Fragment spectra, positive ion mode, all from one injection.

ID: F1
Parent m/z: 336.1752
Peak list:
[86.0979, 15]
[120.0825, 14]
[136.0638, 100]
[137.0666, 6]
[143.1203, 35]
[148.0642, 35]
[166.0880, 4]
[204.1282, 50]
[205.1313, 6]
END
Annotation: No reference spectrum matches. Tentative formulas, best first: C17H26N3O2S+ (76% of fragment height). Small ions: 86.0979 C5H12N+. Retention time: 3.7 min.

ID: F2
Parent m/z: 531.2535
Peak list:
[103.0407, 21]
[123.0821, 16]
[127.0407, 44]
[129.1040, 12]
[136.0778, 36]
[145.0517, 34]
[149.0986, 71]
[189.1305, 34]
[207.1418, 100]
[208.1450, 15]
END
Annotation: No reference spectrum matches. No confident formula. Retention time: 3.8 min.

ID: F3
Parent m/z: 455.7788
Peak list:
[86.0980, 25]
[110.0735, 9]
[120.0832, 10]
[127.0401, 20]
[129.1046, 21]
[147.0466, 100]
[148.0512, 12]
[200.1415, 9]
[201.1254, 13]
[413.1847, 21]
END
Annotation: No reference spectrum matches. No confident formula. Small ions: 86.0980 C5H12N+. Often a marker: 86.0980 (leucine or isoleucine immonium); isomers are possible. Retention time: 3.7 min.

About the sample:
Source given for the study: food metagenome
Instrument: maXis
Study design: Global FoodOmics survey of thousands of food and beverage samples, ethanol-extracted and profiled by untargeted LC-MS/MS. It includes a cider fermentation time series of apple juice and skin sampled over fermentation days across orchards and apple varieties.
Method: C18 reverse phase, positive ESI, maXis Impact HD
Extract: ethanol-water
Material: food
Title: GFOP - Food - Plate1-26;28
